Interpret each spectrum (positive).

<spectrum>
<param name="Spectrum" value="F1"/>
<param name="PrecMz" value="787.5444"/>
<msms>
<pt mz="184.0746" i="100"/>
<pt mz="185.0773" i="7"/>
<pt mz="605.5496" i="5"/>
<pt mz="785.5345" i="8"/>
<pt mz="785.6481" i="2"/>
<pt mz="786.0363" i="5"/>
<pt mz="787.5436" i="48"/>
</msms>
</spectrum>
Tentative composition C46H77NO7P+. The selected precursor is its M+1 isotope peak. Confidence 0.69. RT 10.1 min.

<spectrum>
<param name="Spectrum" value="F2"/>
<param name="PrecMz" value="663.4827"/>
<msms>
<pt mz="141.0157" i="8" label="C4H6NaO4+"/>
<pt mz="239.2395" i="3" label="C16H31O+"/>
<pt mz="282.3151" i="2"/>
<pt mz="385.2611" i="2" label="C21H37O6+"/>
<pt mz="407.2428" i="10" label="C21H36NaO6+"/>
<pt mz="408.2515" i="2"/>
<pt mz="435.2747" i="9" label="C23H40NaO6+"/>
<pt mz="467.2950" i="2"/>
<pt mz="523.4734" i="30"/>
<pt mz="524.4795" i="9"/>
<pt mz="545.4550" i="16" label="C33H62NaO4+"/>
<pt mz="546.4608" i="8"/>
<pt mz="554.3708" i="2"/>
<pt mz="651.4280" i="2"/>
<pt mz="660.5300" i="17"/>
<pt mz="661.4735" i="3"/>
<pt mz="661.5327" i="9"/>
<pt mz="663.4835" i="100" label="C37H68NaO8+ precursor"/>
</msms>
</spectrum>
Tentative composition C37H68NaO8+. Confidence 0.61. RT 11.6 min.

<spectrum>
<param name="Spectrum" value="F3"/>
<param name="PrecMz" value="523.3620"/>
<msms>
<pt mz="184.0741" i="4" label="C9H12O4+•"/>
<pt mz="211.0944" i="19" label="C9H16NaO4+"/>
<pt mz="267.1215" i="3" label="C12H20NaO5+"/>
<pt mz="313.2742" i="11" label="C19H37O3+"/>
<pt mz="314.2808" i="4"/>
<pt mz="381.3349" i="2" label="C22H46NaO3+"/>
<pt mz="521.3444" i="11"/>
<pt mz="523.3622" i="100" label="C28H52NaO7+ precursor"/>
</msms>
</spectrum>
Tentative composition C28H52NaO7+. Confidence 0.52. RT 9.1 min.

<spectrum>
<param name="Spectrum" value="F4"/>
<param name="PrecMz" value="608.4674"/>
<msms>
<pt mz="104.1095" i="10"/>
<pt mz="125.0853" i="6"/>
<pt mz="127.1135" i="5" label="C8H15O+"/>
<pt mz="184.0746" i="100" label="C5H15NO4P+"/>
<pt mz="185.0746" i="8"/>
<pt mz="279.2363" i="10"/>
<pt mz="313.2204" i="5"/>
<pt mz="313.2755" i="64" label="C19H37O3+"/>
<pt mz="314.2809" i="12"/>
<pt mz="353.2680" i="12"/>
<pt mz="354.2805" i="6" label="C17H41NO4P+"/>
<pt mz="590.4520" i="6"/>
<pt mz="591.5029" i="16"/>
<pt mz="592.5055" i="9"/>
<pt mz="605.4033" i="5"/>
<pt mz="605.4482" i="9"/>
<pt mz="606.4207" i="5"/>
<pt mz="608.4672" i="32" label="C32H67NO7P+ precursor"/>
</msms>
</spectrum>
Tentatively the lipid LPC 24:0 (C32H66NO7P, [M+H]+). Confidence 0.68. RT 10.0 min.

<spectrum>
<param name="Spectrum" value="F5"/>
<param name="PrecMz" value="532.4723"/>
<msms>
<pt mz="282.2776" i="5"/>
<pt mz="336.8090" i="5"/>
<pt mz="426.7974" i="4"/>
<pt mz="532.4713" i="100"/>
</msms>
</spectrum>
The ion is C32H63NNaO3+. This ion alone may not settle the call. RT 10.8 min.

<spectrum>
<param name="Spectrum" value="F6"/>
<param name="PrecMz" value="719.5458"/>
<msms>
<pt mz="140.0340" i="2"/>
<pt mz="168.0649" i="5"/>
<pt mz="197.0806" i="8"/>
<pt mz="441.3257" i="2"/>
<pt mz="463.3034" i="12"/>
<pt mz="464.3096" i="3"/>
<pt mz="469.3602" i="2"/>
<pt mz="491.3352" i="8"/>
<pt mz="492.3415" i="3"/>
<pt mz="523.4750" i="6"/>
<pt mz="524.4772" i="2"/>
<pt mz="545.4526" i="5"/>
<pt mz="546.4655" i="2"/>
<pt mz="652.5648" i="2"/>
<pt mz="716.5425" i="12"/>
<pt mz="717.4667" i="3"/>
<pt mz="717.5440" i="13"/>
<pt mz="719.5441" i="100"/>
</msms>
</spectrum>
Tentative composition C41H76NaO8+. A better scan would help confirm this. RT 12.2 min.

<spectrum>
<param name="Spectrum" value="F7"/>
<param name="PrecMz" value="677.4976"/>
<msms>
<pt mz="155.0324" i="4" label="C5H8NaO4+"/>
<pt mz="399.2722" i="2" label="C20H40NaO6+"/>
<pt mz="421.2577" i="14" label="C22H38NaO6+"/>
<pt mz="422.2555" i="2"/>
<pt mz="427.3121" i="2"/>
<pt mz="449.2870" i="9"/>
<pt mz="523.4730" i="14"/>
<pt mz="524.4810" i="5"/>
<pt mz="545.4597" i="9"/>
<pt mz="546.4641" i="2"/>
<pt mz="675.5265" i="3"/>
<pt mz="677.4973" i="100" label="C38H70NaO8+ precursor"/>
</msms>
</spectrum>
Tentative composition C38H70NaO8+. RT 11.7 min.

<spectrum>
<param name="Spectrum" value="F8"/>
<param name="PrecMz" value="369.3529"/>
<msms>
<pt mz="95.0871" i="23" label="C7H11+"/>
<pt mz="105.0714" i="15" label="C8H9+"/>
<pt mz="107.0866" i="21" label="C8H11+"/>
<pt mz="109.1022" i="31" label="C8H13+"/>
<pt mz="121.1034" i="19"/>
<pt mz="123.1181" i="13" label="C9H15+"/>
<pt mz="133.1032" i="21"/>
<pt mz="135.1160" i="35"/>
<pt mz="147.1184" i="100" label="C11H15+"/>
<pt mz="149.1343" i="30" label="C11H17+"/>
<pt mz="161.1341" i="72" label="C12H17+"/>
<pt mz="162.1370" i="13"/>
<pt mz="163.1478" i="12"/>
<pt mz="175.1480" i="33"/>
<pt mz="201.1634" i="13"/>
<pt mz="203.1805" i="16" label="C15H23+"/>
<pt mz="215.1809" i="15" label="C16H23+"/>
<pt mz="369.3531" i="58" label="C27H45+ precursor"/>
</msms>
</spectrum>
The ion is C27H45+. Likely class: Steroids and steroid derivatives. A better scan would help confirm this. Confidence 0.98. RT 11.0 min.
Candidates, with the chance of each: Cholestan-3-One, CC(C)CCCC(C)C1CCC2C3CCC4CC(=O)CCC4(C)C3CCC12C as [M+H-H2O]+: 16% | 5-beta-cholestan-3-beta,6-beta-diol, CC(C)CCCC(C)C1CCC2C3CC(O)C4CC(O)CCC4(C)C3CCC12C as [M+H-2H2O]+: 6% | 5beta-cholestane-3alpha,7alpha-diol, CC(C)CCCC(C)C1CCC2C3C(O)CC4CC(O)CCC4(C)C3CCC12C as [M+H-2H2O]+: 6% | 5alpha-Hydroxycholesterol, CC(C)CCCC(C)C1CCC2C3CCC4(O)CC(O)CCC4(C)C3CCC12C as [M+H-2H2O]+: 5% | CC(C)CCCC(C)C1CCC2C3CCC4CC(O)CC(O)C4(C)C3CCC12C as [M+H-2H2O]+: 5% | something else: 62%

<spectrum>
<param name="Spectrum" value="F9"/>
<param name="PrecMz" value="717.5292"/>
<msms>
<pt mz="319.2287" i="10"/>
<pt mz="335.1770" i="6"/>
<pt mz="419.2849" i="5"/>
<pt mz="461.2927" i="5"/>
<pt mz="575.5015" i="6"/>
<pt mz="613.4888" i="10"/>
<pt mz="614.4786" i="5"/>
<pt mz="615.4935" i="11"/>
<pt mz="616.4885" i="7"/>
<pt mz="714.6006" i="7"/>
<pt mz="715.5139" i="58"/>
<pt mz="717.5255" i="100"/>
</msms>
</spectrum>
Tentative composition C39H75NO8P+. The selected precursor is its M+1 isotope peak. RT 11.2 min.

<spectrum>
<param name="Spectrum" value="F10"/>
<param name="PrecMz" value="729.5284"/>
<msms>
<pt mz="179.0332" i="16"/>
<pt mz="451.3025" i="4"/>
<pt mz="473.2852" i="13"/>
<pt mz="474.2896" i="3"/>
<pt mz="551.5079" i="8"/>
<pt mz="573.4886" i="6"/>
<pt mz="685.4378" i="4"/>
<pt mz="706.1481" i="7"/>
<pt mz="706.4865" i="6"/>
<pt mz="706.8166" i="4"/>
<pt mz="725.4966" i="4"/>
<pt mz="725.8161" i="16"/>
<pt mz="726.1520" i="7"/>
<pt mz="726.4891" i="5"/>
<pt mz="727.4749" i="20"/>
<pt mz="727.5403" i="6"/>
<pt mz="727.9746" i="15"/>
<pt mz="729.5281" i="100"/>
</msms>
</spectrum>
Tentative composition C42H74NaO8+. RT 12.5 min.

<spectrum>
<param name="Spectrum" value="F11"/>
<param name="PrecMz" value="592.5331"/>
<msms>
<pt mz="94.0673" i="26"/>
<pt mz="181.1597" i="36" label="C12H21O+"/>
<pt mz="255.2085" i="10"/>
<pt mz="261.2229" i="10" label="C18H29O+"/>
<pt mz="273.2240" i="11" label="C19H29O+"/>
<pt mz="278.2487" i="22" label="C18H32NO+"/>
<pt mz="284.2951" i="22" label="C18H38NO+"/>
<pt mz="290.2475" i="100"/>
<pt mz="291.2523" i="22"/>
<pt mz="308.2585" i="39"/>
<pt mz="309.2664" i="11"/>
<pt mz="313.2736" i="14"/>
<pt mz="376.3611" i="13" label="C25H46NO+"/>
<pt mz="394.3695" i="9" label="C25H48NO2+"/>
<pt mz="556.5150" i="19" label="C37H66NO2+"/>
<pt mz="557.5061" i="9"/>
<pt mz="574.5173" i="21"/>
<pt mz="575.5191" i="13"/>
</msms>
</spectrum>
Tentatively the lipid Cer 37:3;O3 (C37H69NO4, [M+H]+). A better scan would help confirm this. Confidence 0.67. RT 10.0 min.

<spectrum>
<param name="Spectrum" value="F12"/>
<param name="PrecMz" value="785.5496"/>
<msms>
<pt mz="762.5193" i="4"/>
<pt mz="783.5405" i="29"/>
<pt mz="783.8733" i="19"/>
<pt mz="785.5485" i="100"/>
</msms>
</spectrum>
Tentative composition C42H78N2O9P+. A better scan would help confirm this. RT 11.5 min.

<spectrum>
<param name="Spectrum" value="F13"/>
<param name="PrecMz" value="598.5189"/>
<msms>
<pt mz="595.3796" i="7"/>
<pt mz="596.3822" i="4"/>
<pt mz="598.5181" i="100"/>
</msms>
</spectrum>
The ion is C37H69NNaO3+. This ion alone may not settle the call. RT 11.5 min.

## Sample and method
Source given for the study: food metagenome
Instrument: maXis
Run details: extract: ethanol-water; material: food; method: C18 reverse phase, positive ESI, maXis Impact HD
Title: GFOP - Food - Plate1-26;28
